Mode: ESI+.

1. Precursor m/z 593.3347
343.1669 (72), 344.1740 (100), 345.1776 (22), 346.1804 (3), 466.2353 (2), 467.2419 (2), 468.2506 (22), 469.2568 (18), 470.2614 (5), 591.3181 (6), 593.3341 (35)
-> Ion C33H45N4O6+, likely [M+H]+ of C33H44N4O6; structure open. Class: Tetrapyrroles and derivatives. Confidence 0.88. Elutes at 4.3 min.
Structure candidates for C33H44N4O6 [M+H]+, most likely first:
  CCC1=C(C)C(=O)NC1CC1=NC(=Cc2[nH]c(CC3NC(=O)C(CC)C3C)c(C)c2CCC(=O)O)C(CCC(=O)O)=C1C (in silico) (12%)
  CCC=C(C)C(Cc1[nH]c(C=C2N=C(CC3NC(=O)C(C)=C3CC)C(C)=C2CCC(=O)O)c(CCC(=O)O)c1C)NC=O (4%)
  none of these (84%)
Fragment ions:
  343.1669: C19H23N2O4+
  344.1740: C19H24N2O4+•
  468.2506: C26H34N3O5+
  469.2568: C26H35N3O5+•
  593.3341: C33H45N4O6+ (precursor)

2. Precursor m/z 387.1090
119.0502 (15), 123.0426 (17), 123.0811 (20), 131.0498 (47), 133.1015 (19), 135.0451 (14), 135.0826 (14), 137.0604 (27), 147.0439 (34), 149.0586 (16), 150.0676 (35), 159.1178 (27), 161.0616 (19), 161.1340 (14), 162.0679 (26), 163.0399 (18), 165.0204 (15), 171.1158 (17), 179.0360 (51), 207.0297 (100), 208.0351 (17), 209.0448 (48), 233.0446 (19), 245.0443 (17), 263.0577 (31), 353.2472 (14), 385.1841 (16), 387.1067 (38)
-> Likely Cleomiscosin A, COc1cc(C2Oc3c(OC)cc4ccc(=O)oc4c3OC2CO)ccc1O or a close isomer (C20H18O8, [M+H]+). Class: Coumarinolignans. Confidence 0.88. Elutes at 4.3 min.
Structure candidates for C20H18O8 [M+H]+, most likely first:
  Cleomiscosin B, COc1cc(C2Oc3c(c(OC)cc4ccc(=O)oc34)OC2CO)ccc1O (13%)
  Cleomiscosin A, COc1cc(C2Oc3c(OC)cc4ccc(=O)oc4c3OC2CO)ccc1O (12%)
  none of these (75%)
Fragment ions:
  119.0502: C8H7O+
  123.0811: C8H11O+
  131.0498: C9H7O+
  133.1015: C10H13+
  135.0451: C8H7O2+
  137.0604: C8H9O2+
  147.0439: C9H7O2+
  150.0676: C9H10O2+•
  159.1178: C12H15+
  161.0616: C10H9O2+
  162.0679: C10H10O2+•
  163.0399: C9H7O3+
  179.0360: C9H7O4+
  207.0297: C10H7O5+
  209.0448: C10H9O5+
  233.0446: C12H9O5+
  245.0443: C13H9O5+
  263.0577: C13H11O6+
  387.1067: C20H19O8+ (precursor)

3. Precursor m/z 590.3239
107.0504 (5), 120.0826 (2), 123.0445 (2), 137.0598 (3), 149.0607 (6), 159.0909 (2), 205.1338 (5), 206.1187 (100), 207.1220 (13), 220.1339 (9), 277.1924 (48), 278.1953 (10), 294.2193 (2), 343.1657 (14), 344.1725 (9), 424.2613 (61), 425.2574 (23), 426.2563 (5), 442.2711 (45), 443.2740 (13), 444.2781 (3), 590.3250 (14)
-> Best ion formula, uncertain: C34H44N3O6+. Confidence 0.57. Elutes at 4.4 min.
Structure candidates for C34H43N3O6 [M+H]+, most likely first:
  O=C(CCc1ccc(O)cc1)NCCCCN(CCCNC(=O)CCc1ccc(O)cc1)C(=O)CCc1ccc(O)cc1 (in silico) (14%)
  none of these (86%)
Fragment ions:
  107.0504: C7H7O+
  149.0607: C9H9O2+
  205.1338: C12H17N2O+
  206.1187: C12H16NO2+
  220.1339: C13H18NO2+
  277.1924: C16H25N2O2+
  343.1657: C19H23N2O4+
  424.2613: C25H34N3O3+
  426.2563: C28H32N3O+
  442.2711: C25H36N3O4+
  590.3250: C34H44N3O6+ (precursor)

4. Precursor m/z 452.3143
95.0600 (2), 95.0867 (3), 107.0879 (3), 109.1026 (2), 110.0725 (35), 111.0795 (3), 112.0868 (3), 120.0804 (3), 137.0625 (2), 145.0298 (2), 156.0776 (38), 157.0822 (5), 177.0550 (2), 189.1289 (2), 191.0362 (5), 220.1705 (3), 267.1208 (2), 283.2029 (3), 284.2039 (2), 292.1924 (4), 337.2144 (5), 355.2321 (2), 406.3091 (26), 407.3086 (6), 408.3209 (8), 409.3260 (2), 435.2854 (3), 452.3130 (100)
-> Ion C24H42N3O5+, likely [M+H]+ of C24H41N3O5; structure open. Class: Carboxylic acids and derivatives. Confidence 0.90. Elutes at 4.5 min.
Structure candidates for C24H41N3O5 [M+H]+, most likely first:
  O=C(O)CCCCCCCCCCCCCCCCC(=O)NC(Cc1cnc[nH]1)C(=O)O (in silico) (12%)
  O=C(CCCCCCCC1OC1CCCCCCCCO)NC(Cc1cnc[nH]1)C(=O)O (in silico) (4%)
  none of these (84%)
Fragment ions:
  95.0600: C5H7N2+
  95.0867: C7H11+
  109.1026: C8H13+
  110.0725: C5H8N3+
  112.0868: C5H10N3+
  120.0804: C8H10N+
  145.0298: C9H5O2+
  156.0776: C6H10N3O2+
  177.0550: C10H9O3+
  189.1289: C13H17O+
  191.0362: C10H7O4+
  220.1705: C14H22NO+
  283.2029: C15H27N2O3+
  292.1924: C17H26NO3+
  337.2144: C18H29N2O4+
  406.3091: C23H40N3O3+
  435.2854: C24H39N2O5+
  452.3130: C24H42N3O5+ (precursor)

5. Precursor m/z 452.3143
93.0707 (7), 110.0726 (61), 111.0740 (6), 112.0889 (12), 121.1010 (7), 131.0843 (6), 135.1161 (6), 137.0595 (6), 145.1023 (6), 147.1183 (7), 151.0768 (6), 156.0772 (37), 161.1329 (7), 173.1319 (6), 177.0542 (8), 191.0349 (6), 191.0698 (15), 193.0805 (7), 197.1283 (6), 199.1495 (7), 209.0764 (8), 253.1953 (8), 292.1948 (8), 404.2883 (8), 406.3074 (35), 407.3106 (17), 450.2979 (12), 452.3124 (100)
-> Best ion formula, uncertain: C24H42N3O5+. Confidence 0.56. Elutes at 4.5 min.
Structure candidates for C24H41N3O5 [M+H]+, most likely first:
  O=C(O)CCCCCCCCCCCCCCCCC(=O)NC(Cc1cnc[nH]1)C(=O)O (in silico) (12%)
  none of these (88%)
Fragment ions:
  93.0707: C7H9+
  110.0726: C5H8N3+
  121.1010: C9H13+
  137.0595: C8H9O2+
  145.1023: C11H13+
  147.1183: C11H15+
  151.0768: C9H11O2+
  156.0772: C6H10N3O2+
  161.1329: C12H17+
  191.0349: C10H7O4+
  191.0698: C9H9N3O2+•
  197.1283: C10H17N2O2+
  199.1495: C15H19+
  406.3074: C23H40N3O3+
  452.3124: C24H42N3O5+ (precursor)

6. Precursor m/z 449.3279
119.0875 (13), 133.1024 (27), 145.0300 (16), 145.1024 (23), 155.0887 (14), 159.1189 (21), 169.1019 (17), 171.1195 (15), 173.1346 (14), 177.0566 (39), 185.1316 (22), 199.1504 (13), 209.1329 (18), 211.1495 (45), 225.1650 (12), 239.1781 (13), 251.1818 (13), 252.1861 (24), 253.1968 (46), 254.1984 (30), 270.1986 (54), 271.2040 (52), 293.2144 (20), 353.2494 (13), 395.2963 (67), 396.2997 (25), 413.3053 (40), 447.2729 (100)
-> Composition C27H45O5+; not identified further. Class: Steroids and steroid derivatives. Confidence 0.97. Elutes at 4.6 min.
Fragment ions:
  133.1024: C10H13+
  145.0300: C9H5O2+
  145.1024: C11H13+
  159.1189: C12H15+
  169.1019: C13H13+
  173.1346: C13H17+
  177.0566: C10H9O3+
  199.1504: C15H19+
  209.1329: C16H17+
  211.1495: C16H19+
  225.1650: C17H21+
  270.1986: C19H26O+•
  293.2144: C18H29O3+
  353.2494: C24H33O2+
  395.2963: C27H39O2+
  413.3053: C27H41O3+

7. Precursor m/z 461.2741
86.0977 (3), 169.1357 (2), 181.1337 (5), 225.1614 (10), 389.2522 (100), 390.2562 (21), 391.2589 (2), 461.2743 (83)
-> Ion C21H42NaO9+, likely [M+Na]+ of C21H42O9; structure open. A better scan would help confirm this. Confidence 0.73. Elutes at 4.7 min.
Structure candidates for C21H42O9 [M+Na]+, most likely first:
  CC(O)COC(C)COC(C)COC(C)COC(C)COC(C)COCCC(=O)O (17%)
  CC(O)COC(C)COC(C)COC(C)COC(C)COC(C)COC(C)C(=O)O (in silico) (8%)
  none of these (75%)
Fragment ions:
  389.2522: C18H38NaO7+
  461.2743: C21H42NaO9+ (precursor)

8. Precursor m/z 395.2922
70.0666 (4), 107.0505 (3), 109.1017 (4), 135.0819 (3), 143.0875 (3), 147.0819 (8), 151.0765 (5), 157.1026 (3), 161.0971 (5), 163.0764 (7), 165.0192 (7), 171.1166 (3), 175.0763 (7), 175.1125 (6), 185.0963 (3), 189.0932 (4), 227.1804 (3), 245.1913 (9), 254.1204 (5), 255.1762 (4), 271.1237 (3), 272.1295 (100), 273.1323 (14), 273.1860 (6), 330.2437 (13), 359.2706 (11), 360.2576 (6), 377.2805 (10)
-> Composition C22H39N2O4+; not identified further. A better scan would help confirm this. Much of the strong signal is not assigned to this ion. Elutes at 4.8 min.

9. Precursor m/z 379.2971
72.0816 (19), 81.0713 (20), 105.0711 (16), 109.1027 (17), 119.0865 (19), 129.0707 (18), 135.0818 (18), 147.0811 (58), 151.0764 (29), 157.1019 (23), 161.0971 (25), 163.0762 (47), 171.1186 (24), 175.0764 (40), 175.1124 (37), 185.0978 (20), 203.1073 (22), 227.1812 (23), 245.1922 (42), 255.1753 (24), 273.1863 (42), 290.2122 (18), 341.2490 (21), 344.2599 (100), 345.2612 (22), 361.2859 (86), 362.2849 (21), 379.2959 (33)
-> Best ion formula, uncertain: C22H39N2O3+. Confidence 0.54. Elutes at 5.0 min.
Fragment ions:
  72.0816: C4H10N+
  81.0713: C6H9+
  105.0711: C8H9+
  109.1027: C8H13+
  119.0865: C9H11+
  129.0707: C10H9+
  135.0818: C9H11O+
  147.0811: C10H11O+
  151.0764: C9H11O2+
  157.1019: C12H13+
  161.0971: C11H13O+
  163.0762: C10H11O2+
  171.1186: C13H15+
  175.0764: C11H11O2+
  175.1124: C12H15O+
  185.0978: C13H13O+
  203.1073: C13H15O2+
  245.1922: C17H25O+
  290.2122: C18H28NO2+
  344.2599: C22H34NO2+
  361.2859: C22H37N2O2+
  379.2959: C22H39N2O3+ (precursor)

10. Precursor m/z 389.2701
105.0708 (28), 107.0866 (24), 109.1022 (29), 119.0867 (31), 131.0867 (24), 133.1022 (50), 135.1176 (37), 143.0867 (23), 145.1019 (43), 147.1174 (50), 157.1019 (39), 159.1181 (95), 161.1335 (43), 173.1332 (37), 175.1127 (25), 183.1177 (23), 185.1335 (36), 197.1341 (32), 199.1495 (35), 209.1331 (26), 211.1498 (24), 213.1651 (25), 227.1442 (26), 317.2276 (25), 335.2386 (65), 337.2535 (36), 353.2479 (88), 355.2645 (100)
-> Composition C24H37O4+; not identified further. Class: Steroids and steroid derivatives. Confidence 1.00. Elutes at 5.0 min.
Fragment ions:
  105.0708: C8H9+
  107.0866: C8H11+
  109.1022: C8H13+
  119.0867: C9H11+
  131.0867: C10H11+
  133.1022: C10H13+
  135.1176: C10H15+
  143.0867: C11H11+
  145.1019: C11H13+
  147.1174: C11H15+
  157.1019: C12H13+
  159.1181: C12H15+
  161.1335: C12H17+
  173.1332: C13H17+
  175.1127: C12H15O+
  183.1177: C14H15+
  185.1335: C14H17+
  197.1341: C15H17+
  199.1495: C15H19+
  209.1331: C16H17+
  211.1498: C16H19+
  213.1651: C16H21+
  227.1442: C16H19O+
  317.2276: C24H29+
  335.2386: C24H31O+
  353.2479: C24H33O2+

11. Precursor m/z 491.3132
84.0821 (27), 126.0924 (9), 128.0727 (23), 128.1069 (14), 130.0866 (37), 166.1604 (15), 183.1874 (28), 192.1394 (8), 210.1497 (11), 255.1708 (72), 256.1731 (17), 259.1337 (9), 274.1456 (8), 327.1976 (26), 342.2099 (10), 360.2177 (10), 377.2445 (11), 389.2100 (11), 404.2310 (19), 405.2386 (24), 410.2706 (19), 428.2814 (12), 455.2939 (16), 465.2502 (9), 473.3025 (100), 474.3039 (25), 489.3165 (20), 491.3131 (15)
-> Best ion formula, uncertain: C27H43N2O6+. A better scan would help confirm this. Confidence 0.75. Elutes at 5.0 min.
Fragment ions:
  84.0821: C5H10N+
  126.0924: C7H12NO+
  128.1069: C7H14NO+
  130.0866: C6H12NO2+
  166.1604: C11H20N+
  183.1874: C11H23N2+
  192.1394: C12H18NO+
  210.1497: C12H20NO2+
  255.1708: C13H23N2O3+
  259.1337: C16H19O3+
  274.1456: C16H20NO3+
  327.1976: C21H27O3+
  342.2099: C21H28NO3+
  360.2177: C21H30NO4+
  377.2445: C21H33N2O4+
  389.2100: C21H29N2O5+
  404.2310: C22H32N2O5+•
  405.2386: C22H33N2O5+
  410.2706: C26H36NO3+
  428.2814: C26H38NO4+
  455.2939: C27H39N2O4+
  473.3025: C27H41N2O5+
  491.3131: C27H43N2O6+ (precursor)

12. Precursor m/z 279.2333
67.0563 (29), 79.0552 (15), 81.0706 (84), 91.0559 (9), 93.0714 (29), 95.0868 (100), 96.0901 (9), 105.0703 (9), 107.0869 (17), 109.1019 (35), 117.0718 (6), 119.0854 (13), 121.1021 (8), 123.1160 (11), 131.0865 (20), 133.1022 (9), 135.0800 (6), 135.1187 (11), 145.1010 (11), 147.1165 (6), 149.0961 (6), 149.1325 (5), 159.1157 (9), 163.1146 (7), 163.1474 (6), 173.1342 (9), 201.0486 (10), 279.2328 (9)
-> Likely the lipid FA 18:3 (C18H30O2, [M+H]+). Confidence 0.80. Elutes at 5.1 min.
Fragment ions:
  79.0552: C6H7+
  81.0706: C6H9+
  91.0559: C7H7+
  93.0714: C7H9+
  95.0868: C7H11+
  105.0703: C8H9+
  107.0869: C8H11+
  109.1019: C8H13+
  119.0854: C9H11+
  121.1021: C9H13+
  131.0865: C10H11+
  133.1022: C10H13+
  135.0800: C9H11O+
  135.1187: C10H15+
  145.1010: C11H13+
  147.1165: C11H15+
  149.0961: C10H13O+
  149.1325: C11H17+
  279.2328: C18H31O2+ (precursor)

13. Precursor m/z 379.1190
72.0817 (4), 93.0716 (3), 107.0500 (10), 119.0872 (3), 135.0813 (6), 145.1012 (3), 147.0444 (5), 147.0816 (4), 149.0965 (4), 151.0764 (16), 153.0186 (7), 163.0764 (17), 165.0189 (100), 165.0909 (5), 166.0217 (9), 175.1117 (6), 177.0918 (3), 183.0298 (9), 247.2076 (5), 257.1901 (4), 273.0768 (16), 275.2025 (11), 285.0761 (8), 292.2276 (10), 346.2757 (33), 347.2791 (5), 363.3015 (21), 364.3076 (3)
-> Best ion formula, uncertain: C22H19O6+. Confidence 0.54. Elutes at 5.2 min.
Fragment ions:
  107.0500: C7H7O+
  135.0813: C9H11O+
  147.0444: C9H7O2+
  147.0816: C10H11O+
  151.0764: C9H11O2+
  153.0186: C7H5O4+
  163.0764: C10H11O2+
  165.0189: C8H5O4+
  165.0909: C10H13O2+
  183.0298: C8H7O5+
  273.0768: C15H13O5+
  285.0761: C16H13O5+

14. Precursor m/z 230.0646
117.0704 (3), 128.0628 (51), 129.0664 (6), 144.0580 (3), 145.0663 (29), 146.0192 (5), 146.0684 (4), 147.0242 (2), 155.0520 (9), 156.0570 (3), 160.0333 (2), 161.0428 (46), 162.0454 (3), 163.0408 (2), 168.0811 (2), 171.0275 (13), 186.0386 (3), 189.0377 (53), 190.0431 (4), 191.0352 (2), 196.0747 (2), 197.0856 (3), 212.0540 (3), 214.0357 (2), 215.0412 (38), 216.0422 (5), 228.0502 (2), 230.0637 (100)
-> Composition C13H12NOS+; not identified further. A better scan would help confirm this. Confidence 0.95. Elutes at 5.2 min.
Fragment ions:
  117.0704: C9H9+
  128.0628: C10H8+•
  145.0663: C10H9O+
  161.0428: C10H9S+
  171.0275: C11H7S+
  186.0386: C11H8NS+
  189.0377: C11H9OS+
  212.0540: C13H10NS+
  215.0412: C12H9NOS+•
  230.0637: C13H12NOS+ (precursor)

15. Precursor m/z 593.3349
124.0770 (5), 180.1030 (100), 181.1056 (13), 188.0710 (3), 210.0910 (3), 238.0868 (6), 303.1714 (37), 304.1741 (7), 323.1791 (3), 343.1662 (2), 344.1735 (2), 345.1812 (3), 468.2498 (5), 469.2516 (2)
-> [M+H]+ of C33H44N4O6; best candidate, uncertain: Urobilinogen, CCC1=C(C)C(Cc2[nH]c(Cc3[nH]c(CC4NC(=O)C(C)=C4CC)c(C)c3CCC(=O)O)c(CCC(=O)O)c2C)NC1=O. Class: Tetrapyrroles and derivatives. Confidence 0.64. Elutes at 5.4 min.
Structure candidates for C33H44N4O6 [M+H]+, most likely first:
  Urobilinogen, CCC1=C(C)C(Cc2[nH]c(Cc3[nH]c(CC4NC(=O)C(C)=C4CC)c(C)c3CCC(=O)O)c(CCC(=O)O)c2C)NC1=O (64%)
  CCC1=C(C)C(Cc2[nH]c(Cc3[nH]c(CC4NC(=O)C(CC)=C4C)c(C)c3CCC(=O)O)c(CCC(=O)O)c2C)NC1=O (6%)
  none of these (30%)
Fragment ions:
  124.0770: C7H10NO+
  180.1030: C10H14NO2+
  238.0868: C15H12NO2+
  303.1714: C17H23N2O3+
  468.2498: C26H34N3O5+

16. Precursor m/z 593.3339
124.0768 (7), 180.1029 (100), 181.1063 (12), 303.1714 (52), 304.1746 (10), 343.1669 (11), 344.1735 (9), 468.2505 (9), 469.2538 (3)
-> [M+H]+ of C33H44N4O6; best candidate, uncertain: Urobilinogen, CCC1=C(C)C(Cc2[nH]c(Cc3[nH]c(CC4NC(=O)C(C)=C4CC)c(C)c3CCC(=O)O)c(CCC(=O)O)c2C)NC1=O. Class: Tetrapyrroles and derivatives. Confidence 0.69. Elutes at 5.4 min.
Structure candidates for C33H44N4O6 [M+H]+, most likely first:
  Urobilinogen, CCC1=C(C)C(Cc2[nH]c(Cc3[nH]c(CC4NC(=O)C(C)=C4CC)c(C)c3CCC(=O)O)c(CCC(=O)O)c2C)NC1=O (69%)
  CCC1=C(C)C(Cc2[nH]c(Cc3[nH]c(CC4NC(=O)C(CC)=C4C)c(C)c3CCC(=O)O)c(CCC(=O)O)c2C)NC1=O (6%)
  none of these (25%)
Fragment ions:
  124.0768: C7H10NO+
  180.1029: C10H14NO2+
  303.1714: C17H23N2O3+
  343.1669: C19H23N2O4+
  468.2505: C26H34N3O5+

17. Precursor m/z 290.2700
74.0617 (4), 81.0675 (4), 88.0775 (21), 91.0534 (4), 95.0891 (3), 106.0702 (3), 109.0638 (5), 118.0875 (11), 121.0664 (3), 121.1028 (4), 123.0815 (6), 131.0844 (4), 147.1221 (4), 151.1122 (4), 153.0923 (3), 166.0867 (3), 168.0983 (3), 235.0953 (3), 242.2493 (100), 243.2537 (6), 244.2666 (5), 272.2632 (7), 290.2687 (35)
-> Best ion formula, uncertain: C16H36NO3+. Confidence 0.50. Elutes at 5.4 min.
Structure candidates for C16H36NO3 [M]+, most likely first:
  dodecyl-hydroxy-bis(2-hydroxyethyl)azanium, CCCCCCCCCCCC[N+](O)(CCO)CCO (43%)
  none of these (57%)
Fragment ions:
  118.0875: C5H12NO2+
  123.0815: C8H11O+
  242.2493: C15H32NO+
  244.2666: C15H34NO+
  290.2687: C16H36NO3+ (precursor)

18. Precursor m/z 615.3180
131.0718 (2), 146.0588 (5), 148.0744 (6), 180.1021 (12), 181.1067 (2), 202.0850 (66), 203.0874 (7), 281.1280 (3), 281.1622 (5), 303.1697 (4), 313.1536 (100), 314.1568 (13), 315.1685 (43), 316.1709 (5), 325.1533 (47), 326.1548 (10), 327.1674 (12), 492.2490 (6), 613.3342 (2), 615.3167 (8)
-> [M+Na]+ of C33H44N4O6; best candidate, uncertain: Urobilinogen, CCC1=C(C)C(Cc2[nH]c(Cc3[nH]c(CC4NC(=O)C(C)=C4CC)c(C)c3CCC(=O)O)c(CCC(=O)O)c2C)NC1=O. Class: Tetrapyrroles and derivatives. Confidence 0.57. Elutes at 5.4 min.
Structure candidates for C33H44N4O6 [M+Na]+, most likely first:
  Urobilinogen, CCC1=C(C)C(Cc2[nH]c(Cc3[nH]c(CC4NC(=O)C(C)=C4CC)c(C)c3CCC(=O)O)c(CCC(=O)O)c2C)NC1=O (57%)
  CCC1=C(C)C(Cc2[nH]c(Cc3[nH]c(CC4NC(=O)C(CC)=C4C)c(C)c3CCC(=O)O)c(CCC(=O)O)c2C)NC1=O (16%)
  none of these (27%)
Fragment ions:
  146.0588: C7H9NNaO+
  148.0744: C7H11NNaO+
  180.1021: C10H14NO2+
  202.0850: C10H13NNaO2+
  615.3167: C33H44N4NaO6+ (precursor)

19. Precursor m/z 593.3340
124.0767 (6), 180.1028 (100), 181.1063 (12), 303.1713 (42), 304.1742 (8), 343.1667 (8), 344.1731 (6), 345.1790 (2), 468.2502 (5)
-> [M+H]+ of C33H44N4O6; best candidate, uncertain: Urobilinogen, CCC1=C(C)C(Cc2[nH]c(Cc3[nH]c(CC4NC(=O)C(C)=C4CC)c(C)c3CCC(=O)O)c(CCC(=O)O)c2C)NC1=O. Class: Tetrapyrroles and derivatives. Confidence 0.65. Elutes at 5.5 min.
Structure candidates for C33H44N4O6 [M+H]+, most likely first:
  Urobilinogen, CCC1=C(C)C(Cc2[nH]c(Cc3[nH]c(CC4NC(=O)C(C)=C4CC)c(C)c3CCC(=O)O)c(CCC(=O)O)c2C)NC1=O (65%)
  CCC1=C(C)C(Cc2[nH]c(Cc3[nH]c(CC4NC(=O)C(CC)=C4C)c(C)c3CCC(=O)O)c(CCC(=O)O)c2C)NC1=O (6%)
  none of these (29%)
Fragment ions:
  124.0767: C7H10NO+
  180.1028: C10H14NO2+
  303.1713: C17H23N2O3+
  343.1667: C19H23N2O4+
  468.2502: C26H34N3O5+

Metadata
Sample origin: Mus musculus
Instrument: maXis
Preparation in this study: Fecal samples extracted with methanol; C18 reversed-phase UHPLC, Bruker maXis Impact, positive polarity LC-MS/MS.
This injection: method: C18 RP-UHPLC, positive mode, maXis Impact; material: feces; extract: methanol
Title: SEED Mouse Fecal
Accession: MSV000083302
